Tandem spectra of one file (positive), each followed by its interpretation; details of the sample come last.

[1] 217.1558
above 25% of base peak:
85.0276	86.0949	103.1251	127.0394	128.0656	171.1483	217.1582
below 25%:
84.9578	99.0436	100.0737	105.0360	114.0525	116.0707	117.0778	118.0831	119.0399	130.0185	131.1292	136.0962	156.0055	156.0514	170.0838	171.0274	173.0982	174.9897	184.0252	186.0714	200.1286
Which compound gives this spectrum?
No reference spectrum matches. No confident formula. Neutral losses: NH3 to 200.1286. Low-mass fragments fit 116.0707 C5H10NO2+. RT 0.8 min.

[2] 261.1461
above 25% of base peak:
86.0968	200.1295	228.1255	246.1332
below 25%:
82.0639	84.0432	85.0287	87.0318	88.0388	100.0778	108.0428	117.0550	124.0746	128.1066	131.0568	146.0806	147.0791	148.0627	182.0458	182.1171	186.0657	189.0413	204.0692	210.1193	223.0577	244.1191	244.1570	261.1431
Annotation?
Ion formula probably C11H21N2O5+. This scan alone may not settle the call. RT 0.8 min.

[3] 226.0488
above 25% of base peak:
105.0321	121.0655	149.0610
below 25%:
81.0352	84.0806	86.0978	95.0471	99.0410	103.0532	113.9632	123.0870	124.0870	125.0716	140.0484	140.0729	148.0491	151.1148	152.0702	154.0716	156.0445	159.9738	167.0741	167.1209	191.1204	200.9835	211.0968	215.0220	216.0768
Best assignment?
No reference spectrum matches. No confident formula. Neutral losses: C3H2O3 to 140.0484. Low-mass fragments fit 84.0806 C5H10N+. RT 0.8 min.

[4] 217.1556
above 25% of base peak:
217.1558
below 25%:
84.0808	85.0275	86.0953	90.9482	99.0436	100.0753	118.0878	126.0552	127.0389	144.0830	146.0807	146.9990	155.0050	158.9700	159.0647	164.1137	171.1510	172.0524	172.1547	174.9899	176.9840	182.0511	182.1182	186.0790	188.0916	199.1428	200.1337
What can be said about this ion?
Ion formula probably C10H21N2O3+. RT 0.8 min.

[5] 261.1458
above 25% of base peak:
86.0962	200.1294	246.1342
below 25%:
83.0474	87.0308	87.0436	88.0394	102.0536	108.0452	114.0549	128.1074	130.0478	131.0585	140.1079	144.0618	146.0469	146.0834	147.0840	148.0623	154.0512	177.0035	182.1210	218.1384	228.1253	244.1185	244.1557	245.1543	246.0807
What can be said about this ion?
Ion C11H21N2O5+, likely [M+H]+ of C11H20N2O5; structure open. RT 0.8 min.

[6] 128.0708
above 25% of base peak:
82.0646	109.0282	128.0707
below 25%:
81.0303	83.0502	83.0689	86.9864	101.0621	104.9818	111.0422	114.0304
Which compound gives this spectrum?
Ion formula probably C6H10NO2+. RT 0.8 min.

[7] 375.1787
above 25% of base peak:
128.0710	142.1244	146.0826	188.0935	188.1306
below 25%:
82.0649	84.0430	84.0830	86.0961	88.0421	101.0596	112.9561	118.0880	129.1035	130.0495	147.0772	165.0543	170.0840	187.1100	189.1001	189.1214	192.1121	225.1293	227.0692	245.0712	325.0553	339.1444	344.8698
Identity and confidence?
Ion formula probably C16H27N2O8+. This scan alone may not settle the call. RT 0.8 min.

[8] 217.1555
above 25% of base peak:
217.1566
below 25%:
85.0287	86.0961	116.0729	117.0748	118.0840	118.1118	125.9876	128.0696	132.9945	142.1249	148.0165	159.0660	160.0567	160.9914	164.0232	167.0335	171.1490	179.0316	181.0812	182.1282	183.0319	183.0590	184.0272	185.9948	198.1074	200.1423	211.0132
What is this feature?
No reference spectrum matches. No confident formula. Neutral losses: CH2O2 to 171.1490. Low-mass fragments fit 86.0961 C5H12N+, 85.0287 C4H5O2+. Possible markers: 86.0961 (leucine or isoleucine immonium). RT 0.8 min.

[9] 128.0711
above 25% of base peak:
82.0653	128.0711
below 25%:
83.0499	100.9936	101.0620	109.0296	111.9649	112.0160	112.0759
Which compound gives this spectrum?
Ion formula probably C6H10NO2+. This scan alone may not settle the call. (p = 0.88). RT 0.8 min.
Peaks: 82.0653 C5H8N+ loss of CH2O2 | 83.0499 C5H7O+ loss of CH3NO | 128.0711 C6H10NO2+ precursor

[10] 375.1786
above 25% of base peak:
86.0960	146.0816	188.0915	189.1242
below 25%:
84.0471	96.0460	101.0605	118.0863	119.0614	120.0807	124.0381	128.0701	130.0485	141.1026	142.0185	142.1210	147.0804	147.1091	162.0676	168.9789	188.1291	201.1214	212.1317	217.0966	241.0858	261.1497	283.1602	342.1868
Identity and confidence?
Ion formula probably C16H27N2O8+. This scan alone may not settle the call. (p = 0.74). RT 0.8 min.
Peaks: 86.0960 C5H12N+ | 101.0605 C5H9O2+ | 118.0863 C5H12NO2+ | 119.0614 C7H7N2+ | 120.0807 C8H10N+ | 128.0701 C6H10NO2+ | 141.1026 C7H13N2O+ | 146.0816 C6H12NO3+ | 147.0804 C10H11O+ | 188.0915 C8H14NO4+ loss of C8H13NO4 | 188.1291 C9H18NO3+ loss of C7H9NO5 | 189.1242 C8H17N2O3+ loss of C8H10O5 | 241.0858 C15H13O3+ loss of CH14N2O5

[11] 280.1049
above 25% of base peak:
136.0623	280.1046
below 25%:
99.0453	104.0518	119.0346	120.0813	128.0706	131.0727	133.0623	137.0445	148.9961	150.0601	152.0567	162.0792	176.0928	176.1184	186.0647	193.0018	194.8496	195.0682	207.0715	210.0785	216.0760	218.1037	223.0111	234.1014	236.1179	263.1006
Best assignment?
Ion formula probably C11H14N5O4+. (p = 0.89). RT 0.8 min.
Peaks: 120.0813 C8H10N+ loss of C3H4N4O4 | 128.0706 C6H10NO2+ loss of C5H4N4O2 | 136.0623 C5H6N5+ loss of C6H8O4 | 152.0567 C5H6N5O+ loss of C6H8O3 | 162.0792 C9H10N2O+• | 176.1184 C10H14N3+ loss of CN2O4 | 218.1037 C10H12N5O+ loss of CH2O3 | 280.1046 C11H14N5O4+ precursor
Candidates for C11H13N5O4 [M+H]+, with the chance of each: decoyinine, C=C1OC(CO)(n2cnc3c(N)ncnc32)C(O)C1O, p=26% | Nc1ncnc2c1ncn2C12COCC(O1)C(O)C2O, p=3% | something else, p=71%

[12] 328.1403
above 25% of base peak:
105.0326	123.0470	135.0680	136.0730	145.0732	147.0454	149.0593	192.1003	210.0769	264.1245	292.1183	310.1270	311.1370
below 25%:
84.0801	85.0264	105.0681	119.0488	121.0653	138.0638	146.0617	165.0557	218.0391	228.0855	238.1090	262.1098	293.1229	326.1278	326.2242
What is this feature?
Ion formula probably C15H22NO7+. (p = 0.55). RT 0.9 min.
Peaks: 84.0801 C5H10N+ | 119.0488 C8H7O+ | 121.0653 C8H9O+ | 135.0680 C8H9NO+• | 149.0593 C9H9O2+ loss of C6H13NO5 | 165.0557 C9H9O3+ loss of C6H13NO4 | 210.0769 C10H12NO4+ loss of C5H10O3 | 264.1245 C14H18NO4+ loss of CH2O2 + H2O | 292.1183 C15H18NO5+ loss of 2 H2O | 311.1370 C15H21NO6+•

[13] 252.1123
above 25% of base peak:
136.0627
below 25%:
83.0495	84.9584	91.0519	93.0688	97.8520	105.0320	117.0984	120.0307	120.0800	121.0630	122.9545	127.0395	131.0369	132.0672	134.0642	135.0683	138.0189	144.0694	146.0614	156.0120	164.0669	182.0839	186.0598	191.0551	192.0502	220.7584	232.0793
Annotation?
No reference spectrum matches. No confident formula. Low-mass fragments fit 83.0495 C5H7O+. RT 0.9 min.

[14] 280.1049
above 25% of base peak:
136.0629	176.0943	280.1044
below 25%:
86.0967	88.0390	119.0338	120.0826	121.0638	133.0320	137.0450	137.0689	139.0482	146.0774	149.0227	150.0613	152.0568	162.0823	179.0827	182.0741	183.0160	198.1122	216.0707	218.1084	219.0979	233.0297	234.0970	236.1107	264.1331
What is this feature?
Ion C11H14N5O4+, likely [M+H]+ of C11H13N5O4; structure open. (p = 0.78). RT 0.9 min.
Peaks: 88.0390 C3H6NO2+ loss of C8H8N4O2 | 119.0338 C4H7O4+ loss of C7H7N5 | 121.0638 C6H7N3+• | 137.0450 C5H5N4O+ loss of C6H9NO3 | 149.0227 C8H5O3+ loss of C3H9N5O | 152.0568 C5H6N5O+ loss of C6H8O3 | 176.0943 C10H12N2O+• | 179.0827 C9H11N2O2+ loss of C2H3N3O2 | 183.0160 C5H3N4O4+ loss of C6H11N | 280.1044 C11H14N5O4+ precursor
Candidates for C11H13N5O4 [M+H]+, with the chance of each: decoyinine, C=C1OC(CO)(n2cnc3c(N)ncnc32)C(O)C1O, p=25% | something else, p=75%

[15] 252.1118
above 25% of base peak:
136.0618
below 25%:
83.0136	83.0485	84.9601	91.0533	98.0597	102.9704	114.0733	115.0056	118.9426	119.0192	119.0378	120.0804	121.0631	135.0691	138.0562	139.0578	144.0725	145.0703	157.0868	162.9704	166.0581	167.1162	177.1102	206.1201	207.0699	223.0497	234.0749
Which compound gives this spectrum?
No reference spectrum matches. No confident formula. Low-mass fragments fit 120.0804 C8H10N+. RT 0.9 min.

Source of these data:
Organism: Homo sapiens
Instrument: maXis
Preparation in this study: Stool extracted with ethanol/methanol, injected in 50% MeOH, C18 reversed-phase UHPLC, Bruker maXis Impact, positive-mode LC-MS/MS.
Run details: clinical group: rotavirus vaccine non-responder; material: stool; extract: ethanol extraction; recent antibiotic use: <1 week
Title: CMI - UVA Fecal Metabolomics 10.11.2018
MassIVE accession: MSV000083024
